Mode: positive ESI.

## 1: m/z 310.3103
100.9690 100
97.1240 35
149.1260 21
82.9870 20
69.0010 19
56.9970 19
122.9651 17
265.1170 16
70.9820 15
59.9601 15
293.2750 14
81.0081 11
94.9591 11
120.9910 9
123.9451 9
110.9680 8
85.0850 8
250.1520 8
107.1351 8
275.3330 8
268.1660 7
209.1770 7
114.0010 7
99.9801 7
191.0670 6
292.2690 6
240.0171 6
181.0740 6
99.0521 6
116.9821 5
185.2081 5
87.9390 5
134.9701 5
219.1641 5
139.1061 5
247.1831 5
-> Best ion formula, uncertain: C20H40NO+. Much of the strong signal is not assigned to this ion. It comes off at 44.5 min.

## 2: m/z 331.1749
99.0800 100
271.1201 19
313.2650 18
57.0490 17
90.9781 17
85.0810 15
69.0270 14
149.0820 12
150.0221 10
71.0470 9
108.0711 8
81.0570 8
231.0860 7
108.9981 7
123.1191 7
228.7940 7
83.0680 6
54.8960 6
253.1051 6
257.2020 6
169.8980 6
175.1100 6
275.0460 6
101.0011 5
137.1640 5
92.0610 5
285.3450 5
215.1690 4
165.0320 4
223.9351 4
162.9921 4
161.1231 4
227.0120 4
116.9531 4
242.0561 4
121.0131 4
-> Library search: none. No confident formula. It comes off at 44.5 min.

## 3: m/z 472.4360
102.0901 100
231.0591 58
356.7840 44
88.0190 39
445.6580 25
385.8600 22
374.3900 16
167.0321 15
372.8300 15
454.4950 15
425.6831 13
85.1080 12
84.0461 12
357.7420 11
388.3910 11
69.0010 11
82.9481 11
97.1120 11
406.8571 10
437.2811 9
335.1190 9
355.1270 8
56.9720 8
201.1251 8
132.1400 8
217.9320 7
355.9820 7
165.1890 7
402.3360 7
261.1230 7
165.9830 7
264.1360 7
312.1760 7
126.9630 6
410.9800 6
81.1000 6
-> Best ion formula, uncertain: C28H58NO4+. Much of the strong signal is not assigned to this ion. It comes off at 44.4 min.

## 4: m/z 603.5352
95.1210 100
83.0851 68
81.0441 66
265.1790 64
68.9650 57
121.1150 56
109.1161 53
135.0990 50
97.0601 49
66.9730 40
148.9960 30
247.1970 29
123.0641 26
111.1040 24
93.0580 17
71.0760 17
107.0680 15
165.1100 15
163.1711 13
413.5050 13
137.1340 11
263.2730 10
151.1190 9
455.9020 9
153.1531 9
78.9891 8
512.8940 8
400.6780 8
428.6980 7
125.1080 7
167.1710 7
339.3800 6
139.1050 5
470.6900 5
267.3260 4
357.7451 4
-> Best ion formula, uncertain: C39H71O4+. It comes off at 44.5 min.

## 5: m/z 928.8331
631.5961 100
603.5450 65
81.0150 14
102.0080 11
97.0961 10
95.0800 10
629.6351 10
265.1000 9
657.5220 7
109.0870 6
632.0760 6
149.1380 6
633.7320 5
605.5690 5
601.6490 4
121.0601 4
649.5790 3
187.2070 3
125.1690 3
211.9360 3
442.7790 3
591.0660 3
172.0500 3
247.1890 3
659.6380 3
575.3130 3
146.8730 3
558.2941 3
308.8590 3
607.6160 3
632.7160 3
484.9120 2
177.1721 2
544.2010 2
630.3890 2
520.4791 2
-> Best ion formula, uncertain: C59H110NO6+. It comes off at 44.5 min.

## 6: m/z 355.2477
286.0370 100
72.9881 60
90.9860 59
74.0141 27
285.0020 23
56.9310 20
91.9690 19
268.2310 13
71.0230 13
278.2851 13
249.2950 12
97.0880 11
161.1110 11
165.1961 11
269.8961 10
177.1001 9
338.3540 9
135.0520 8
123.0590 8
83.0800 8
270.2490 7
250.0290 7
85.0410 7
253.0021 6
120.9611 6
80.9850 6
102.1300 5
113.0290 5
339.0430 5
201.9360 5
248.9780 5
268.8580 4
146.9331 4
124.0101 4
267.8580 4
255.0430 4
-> Best ion formula, uncertain: C20H35O5+. Another ion of the same compound would help confirm this. Much of the strong signal is not assigned to this ion. It comes off at 44.5 min.

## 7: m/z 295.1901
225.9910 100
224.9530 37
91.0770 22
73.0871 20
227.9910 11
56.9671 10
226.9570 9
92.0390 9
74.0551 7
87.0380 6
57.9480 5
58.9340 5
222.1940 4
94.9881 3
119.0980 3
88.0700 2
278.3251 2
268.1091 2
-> Reads as siloxane background ion. This scan alone may not settle the call. Confidence 0.93. It comes off at 44.5 min.

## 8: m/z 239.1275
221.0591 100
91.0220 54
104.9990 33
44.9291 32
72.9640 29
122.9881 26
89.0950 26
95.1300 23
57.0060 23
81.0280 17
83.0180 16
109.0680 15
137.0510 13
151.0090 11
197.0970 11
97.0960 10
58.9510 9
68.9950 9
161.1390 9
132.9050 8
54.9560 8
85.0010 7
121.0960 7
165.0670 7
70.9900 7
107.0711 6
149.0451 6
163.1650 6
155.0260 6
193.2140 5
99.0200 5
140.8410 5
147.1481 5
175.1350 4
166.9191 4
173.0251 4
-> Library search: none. No confident formula. It comes off at 44.4 min.

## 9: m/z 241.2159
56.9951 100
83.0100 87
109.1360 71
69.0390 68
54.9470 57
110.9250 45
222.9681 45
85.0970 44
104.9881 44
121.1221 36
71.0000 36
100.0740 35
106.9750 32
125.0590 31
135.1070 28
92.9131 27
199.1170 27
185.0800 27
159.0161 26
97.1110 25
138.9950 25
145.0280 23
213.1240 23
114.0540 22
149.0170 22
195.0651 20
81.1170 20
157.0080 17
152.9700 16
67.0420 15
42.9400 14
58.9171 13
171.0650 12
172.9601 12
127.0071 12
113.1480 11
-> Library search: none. No confident formula. It comes off at 44.5 min.

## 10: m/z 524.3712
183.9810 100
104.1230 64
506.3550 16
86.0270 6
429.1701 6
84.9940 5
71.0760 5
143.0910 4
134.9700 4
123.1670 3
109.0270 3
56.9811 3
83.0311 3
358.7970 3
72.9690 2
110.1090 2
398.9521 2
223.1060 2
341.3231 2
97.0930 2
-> Best ion formula, uncertain: C26H55NO7P+. It comes off at 44.5 min.

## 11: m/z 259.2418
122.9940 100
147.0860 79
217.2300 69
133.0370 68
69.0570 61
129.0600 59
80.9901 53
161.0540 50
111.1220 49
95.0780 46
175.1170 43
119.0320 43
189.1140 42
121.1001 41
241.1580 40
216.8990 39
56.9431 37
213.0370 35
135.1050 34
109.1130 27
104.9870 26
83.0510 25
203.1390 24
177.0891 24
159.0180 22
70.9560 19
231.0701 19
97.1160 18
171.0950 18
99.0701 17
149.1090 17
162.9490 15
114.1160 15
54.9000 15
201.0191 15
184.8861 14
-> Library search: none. No confident formula. Precursor loses C2H2O to 217.2300. It comes off at 44.5 min.

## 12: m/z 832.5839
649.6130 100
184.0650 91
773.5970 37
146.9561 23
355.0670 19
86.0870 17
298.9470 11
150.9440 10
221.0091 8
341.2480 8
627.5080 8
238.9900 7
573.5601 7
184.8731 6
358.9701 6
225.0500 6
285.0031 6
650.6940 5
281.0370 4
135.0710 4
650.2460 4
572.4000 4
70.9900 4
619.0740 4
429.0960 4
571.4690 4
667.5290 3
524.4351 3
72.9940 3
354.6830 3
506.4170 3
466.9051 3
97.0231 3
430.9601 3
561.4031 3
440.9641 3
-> Best ion formula, uncertain: C48H83NO8P+. This scan alone may not settle the call. It comes off at 44.5 min.

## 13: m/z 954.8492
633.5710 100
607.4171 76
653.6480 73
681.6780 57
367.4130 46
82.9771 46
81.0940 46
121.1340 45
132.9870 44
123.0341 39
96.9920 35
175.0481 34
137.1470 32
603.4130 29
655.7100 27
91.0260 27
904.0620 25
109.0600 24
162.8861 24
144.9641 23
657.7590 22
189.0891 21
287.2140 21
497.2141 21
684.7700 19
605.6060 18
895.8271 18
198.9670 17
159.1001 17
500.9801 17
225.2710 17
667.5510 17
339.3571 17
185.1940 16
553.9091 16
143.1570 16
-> Best ion formula, uncertain: C61H112NO6+. Much of the strong signal is not assigned to this ion. It comes off at 44.5 min.

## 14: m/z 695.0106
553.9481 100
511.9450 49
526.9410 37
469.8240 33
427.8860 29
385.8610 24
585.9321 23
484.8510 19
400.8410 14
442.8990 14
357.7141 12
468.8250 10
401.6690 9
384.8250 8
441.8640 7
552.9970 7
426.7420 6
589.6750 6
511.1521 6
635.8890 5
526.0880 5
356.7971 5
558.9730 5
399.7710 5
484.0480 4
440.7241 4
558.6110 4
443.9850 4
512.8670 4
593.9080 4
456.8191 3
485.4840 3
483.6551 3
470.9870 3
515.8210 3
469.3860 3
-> Reads as inorganic or metal-containing ion. Confidence 0.65. It comes off at 44.5 min.

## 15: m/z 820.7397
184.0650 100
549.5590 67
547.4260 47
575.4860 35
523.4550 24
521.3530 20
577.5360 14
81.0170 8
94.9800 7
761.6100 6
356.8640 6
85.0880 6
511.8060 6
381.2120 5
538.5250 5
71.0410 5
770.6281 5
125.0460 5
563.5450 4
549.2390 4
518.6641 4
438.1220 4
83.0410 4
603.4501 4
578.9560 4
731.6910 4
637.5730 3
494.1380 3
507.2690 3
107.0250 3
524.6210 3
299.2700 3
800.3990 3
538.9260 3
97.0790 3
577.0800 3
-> Best ion formula, uncertain: C51H98NO6+. Much of the strong signal is not assigned to this ion. It comes off at 44.4 min.

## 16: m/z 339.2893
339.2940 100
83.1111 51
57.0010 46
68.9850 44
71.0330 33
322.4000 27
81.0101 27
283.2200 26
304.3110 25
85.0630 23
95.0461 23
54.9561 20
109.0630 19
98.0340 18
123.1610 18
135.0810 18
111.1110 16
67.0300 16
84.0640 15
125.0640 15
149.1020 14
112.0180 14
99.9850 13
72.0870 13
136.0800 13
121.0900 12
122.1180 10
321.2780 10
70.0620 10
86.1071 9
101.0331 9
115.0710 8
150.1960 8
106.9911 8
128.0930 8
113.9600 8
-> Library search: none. No confident formula. Precursor loses H2O to 321.2780. It comes off at 44.5 min.

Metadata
Organism or sample type: Homo sapiens
Instrument: Orbitrap Eclipse
Study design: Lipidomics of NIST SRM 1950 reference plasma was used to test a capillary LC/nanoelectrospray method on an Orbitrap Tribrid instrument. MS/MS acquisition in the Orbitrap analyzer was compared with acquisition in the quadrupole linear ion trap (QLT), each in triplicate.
Method: MS/MS in quadrupole linear ion trap
Material: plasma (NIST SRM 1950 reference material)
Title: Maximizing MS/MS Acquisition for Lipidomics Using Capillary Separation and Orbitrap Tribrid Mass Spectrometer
